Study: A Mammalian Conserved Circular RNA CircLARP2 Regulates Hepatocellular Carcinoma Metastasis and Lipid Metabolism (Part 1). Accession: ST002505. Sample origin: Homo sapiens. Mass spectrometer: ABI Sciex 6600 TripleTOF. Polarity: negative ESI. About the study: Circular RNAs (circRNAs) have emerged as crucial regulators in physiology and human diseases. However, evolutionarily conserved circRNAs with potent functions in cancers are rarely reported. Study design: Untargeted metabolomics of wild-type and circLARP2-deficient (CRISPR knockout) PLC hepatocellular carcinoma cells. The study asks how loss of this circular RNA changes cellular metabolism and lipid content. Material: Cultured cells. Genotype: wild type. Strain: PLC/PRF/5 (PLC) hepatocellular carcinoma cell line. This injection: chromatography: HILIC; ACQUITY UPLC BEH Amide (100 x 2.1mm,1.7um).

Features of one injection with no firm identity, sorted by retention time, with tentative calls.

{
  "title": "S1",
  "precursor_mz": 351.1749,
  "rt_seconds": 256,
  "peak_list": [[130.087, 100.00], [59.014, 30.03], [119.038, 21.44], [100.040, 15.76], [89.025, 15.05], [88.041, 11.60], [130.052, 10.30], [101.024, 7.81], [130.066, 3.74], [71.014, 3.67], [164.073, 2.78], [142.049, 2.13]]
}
Small ions: 101.024 C4H5O3-, 88.041 C3H6NO2-, 59.014 C2H3O2-. Tentative formulas, best first: C18H27N2O3S- (score 0.36, explains 97%); C14H27N2O8- (score 0.13, explains 97%). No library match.

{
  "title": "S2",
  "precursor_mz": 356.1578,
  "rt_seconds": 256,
  "peak_list": [[130.089, 100.00, "C6H12NO2-"], [203.082, 52.00], [225.071, 20.19], [88.040, 9.72, "C3H6NO2-"], [100.038, 9.72], [116.051, 9.72, "C8H6N-"], [130.050, 9.67, "C5H8NO3-"], [119.037, 7.78], [59.016, 5.83], [89.025, 5.83, "C3H5O3-"], [101.027, 5.83], [164.073, 5.83, "C9H10NO2-"], [74.027, 3.89], [117.025, 3.89], [142.054, 3.89], [150.047, 3.89], [159.082, 3.89]]
}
Ion formula probably C13H26NO10-. Another ion of the same compound would help confirm this.

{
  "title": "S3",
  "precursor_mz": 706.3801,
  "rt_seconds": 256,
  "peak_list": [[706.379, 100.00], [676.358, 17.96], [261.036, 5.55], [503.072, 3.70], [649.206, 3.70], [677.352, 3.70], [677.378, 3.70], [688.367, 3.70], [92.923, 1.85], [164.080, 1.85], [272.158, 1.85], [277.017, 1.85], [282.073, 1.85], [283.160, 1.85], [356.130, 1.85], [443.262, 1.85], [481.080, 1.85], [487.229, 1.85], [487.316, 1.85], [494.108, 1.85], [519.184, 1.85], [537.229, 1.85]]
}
Neutral losses: H2O to 688.367. Tentative formulas, best first: C44H52NO7- (score 0.22, explains 77%). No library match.

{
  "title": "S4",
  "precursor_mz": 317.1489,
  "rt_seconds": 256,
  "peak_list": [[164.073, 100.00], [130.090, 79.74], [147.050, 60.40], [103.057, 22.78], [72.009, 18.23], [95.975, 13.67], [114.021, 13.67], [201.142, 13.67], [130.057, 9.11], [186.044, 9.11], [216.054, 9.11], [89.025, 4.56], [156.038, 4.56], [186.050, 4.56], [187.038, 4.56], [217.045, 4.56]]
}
Small ions: 114.021 C4H4NO3-, 72.009 C2H2NO2-. Formula: undetermined. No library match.

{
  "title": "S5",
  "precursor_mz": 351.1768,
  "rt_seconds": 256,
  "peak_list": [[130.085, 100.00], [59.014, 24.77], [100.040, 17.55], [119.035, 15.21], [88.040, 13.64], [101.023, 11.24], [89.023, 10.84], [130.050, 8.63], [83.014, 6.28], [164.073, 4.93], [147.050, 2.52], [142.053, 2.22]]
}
Small ions: 89.023 C3H5O3-, 88.040 C3H6NO2-, 83.014 C4H3O2-, 59.014 C2H3O2-. Formula: undetermined. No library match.

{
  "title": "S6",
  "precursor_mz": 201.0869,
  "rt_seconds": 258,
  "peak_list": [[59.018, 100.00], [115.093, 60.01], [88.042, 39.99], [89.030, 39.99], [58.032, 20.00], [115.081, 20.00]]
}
Ion formula C8H13N2O4-; adduct and structure open. A better scan would help confirm this. Much of the strong signal is not assigned to this ion.

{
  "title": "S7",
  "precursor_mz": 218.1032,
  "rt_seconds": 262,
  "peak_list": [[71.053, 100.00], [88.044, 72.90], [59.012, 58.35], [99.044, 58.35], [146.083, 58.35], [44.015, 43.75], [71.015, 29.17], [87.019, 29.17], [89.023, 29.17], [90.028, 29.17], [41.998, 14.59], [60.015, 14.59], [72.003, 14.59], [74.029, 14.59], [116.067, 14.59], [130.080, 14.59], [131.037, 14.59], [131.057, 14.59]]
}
Ion formula C9H16NO5-; adduct and structure open. Much of the strong signal is not assigned to this ion.

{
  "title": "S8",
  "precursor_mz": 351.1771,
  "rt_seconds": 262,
  "peak_list": [[130.087, 100.00, "C6H12NO2-"], [59.014, 19.35, "C2H3O2-"], [119.037, 13.87], [89.025, 10.18, "C3H5O3-"], [100.042, 9.66], [101.023, 7.98, "C4H5O3-"]]
}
Ion formula probably C14H27N2O8-.

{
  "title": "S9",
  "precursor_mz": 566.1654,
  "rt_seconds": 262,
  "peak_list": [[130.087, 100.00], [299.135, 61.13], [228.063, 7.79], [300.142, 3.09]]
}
Tentative formulas, best first: C29H28NO11- (score 0.24, explains 95%); C33H28NO6S- (score 0.21, explains 100%). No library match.

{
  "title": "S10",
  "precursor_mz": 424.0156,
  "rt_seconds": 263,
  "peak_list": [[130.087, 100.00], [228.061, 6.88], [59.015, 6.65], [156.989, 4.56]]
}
Small ions: 59.015 C2H3O2-. Formula: undetermined. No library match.

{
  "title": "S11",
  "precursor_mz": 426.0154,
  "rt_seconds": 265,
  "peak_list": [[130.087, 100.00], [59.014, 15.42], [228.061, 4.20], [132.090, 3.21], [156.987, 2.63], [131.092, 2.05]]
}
Small ions: 59.014 C2H3O2-. Formula: undetermined. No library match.

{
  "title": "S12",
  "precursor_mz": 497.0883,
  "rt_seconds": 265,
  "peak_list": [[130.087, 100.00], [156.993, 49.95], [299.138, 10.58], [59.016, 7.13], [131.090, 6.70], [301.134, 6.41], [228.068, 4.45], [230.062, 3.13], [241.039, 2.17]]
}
Tentative formulas, best first: C20H21N2O11S- (score 0.36, explains 93%). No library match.

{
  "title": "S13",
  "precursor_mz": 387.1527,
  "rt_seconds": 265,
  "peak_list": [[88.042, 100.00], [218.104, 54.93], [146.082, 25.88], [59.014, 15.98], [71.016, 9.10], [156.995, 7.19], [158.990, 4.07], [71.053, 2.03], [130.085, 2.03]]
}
Small ions: 146.082 C6H12NO3-, 59.014 C2H3O2-. Formula: undetermined. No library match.

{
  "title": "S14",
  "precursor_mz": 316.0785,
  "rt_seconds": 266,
  "peak_list": [[88.041, 100.00, "C3H6NO2-"], [146.080, 50.54], [218.102, 17.76, "C9H16NO5- (CH3ClO3 lost)"], [71.015, 7.91, "C3H3O2-"], [71.048, 5.17], [59.013, 2.89], [129.055, 2.89], [99.041, 2.17], [102.052, 2.17], [153.988, 2.17]]
}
Ion formula probably C10H19ClNO8-. Another ion of the same compound would help confirm this.

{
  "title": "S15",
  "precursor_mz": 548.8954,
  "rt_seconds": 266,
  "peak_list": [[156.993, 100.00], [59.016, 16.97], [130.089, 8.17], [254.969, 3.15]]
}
Reads as salt cluster ion (C6H8O14F6P2Na3-).

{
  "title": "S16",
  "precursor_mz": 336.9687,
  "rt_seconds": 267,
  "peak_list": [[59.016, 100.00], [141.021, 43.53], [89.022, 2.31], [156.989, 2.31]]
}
Reads as salt cluster ion (C8H12O8NaK2-).

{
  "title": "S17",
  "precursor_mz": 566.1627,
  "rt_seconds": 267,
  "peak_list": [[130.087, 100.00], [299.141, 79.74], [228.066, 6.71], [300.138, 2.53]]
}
Tentative formulas, best first: C24H28N3O13- (score 0.24, explains 95%). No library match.

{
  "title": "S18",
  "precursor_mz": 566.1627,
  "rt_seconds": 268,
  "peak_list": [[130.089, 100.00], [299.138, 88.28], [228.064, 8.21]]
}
Small ions: 130.089 C6H12NO2-. Tentative formulas, best first: C24H28N3O13- (score 0.16, explains 100%). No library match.

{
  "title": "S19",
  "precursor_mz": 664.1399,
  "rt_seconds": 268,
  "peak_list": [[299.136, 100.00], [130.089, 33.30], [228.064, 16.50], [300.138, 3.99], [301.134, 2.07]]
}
Small ions: 130.089 C6H12NO2-. Tentative formulas, best first: C24H31N3O17P- (score 0.09, explains 100%). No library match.

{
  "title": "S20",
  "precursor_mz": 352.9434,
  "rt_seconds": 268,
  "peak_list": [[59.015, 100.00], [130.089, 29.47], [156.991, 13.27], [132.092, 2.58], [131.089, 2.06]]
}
Reads as salt cluster ion (C6H12O10PK2-).

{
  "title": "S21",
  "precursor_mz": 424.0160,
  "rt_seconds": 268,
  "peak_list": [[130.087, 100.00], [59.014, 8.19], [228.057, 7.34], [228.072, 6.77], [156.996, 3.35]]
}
Small ions: 59.014 C2H3O2-. Formula: undetermined. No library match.

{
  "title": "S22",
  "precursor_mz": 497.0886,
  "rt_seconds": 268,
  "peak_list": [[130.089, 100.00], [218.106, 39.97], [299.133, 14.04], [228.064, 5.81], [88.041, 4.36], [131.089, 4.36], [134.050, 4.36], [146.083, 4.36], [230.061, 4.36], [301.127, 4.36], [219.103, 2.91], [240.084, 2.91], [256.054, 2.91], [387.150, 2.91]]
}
Small ions: 130.089 C6H12NO2-. Tentative formulas, best first: C20H21N2O11S- (score 0.22, explains 97%). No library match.
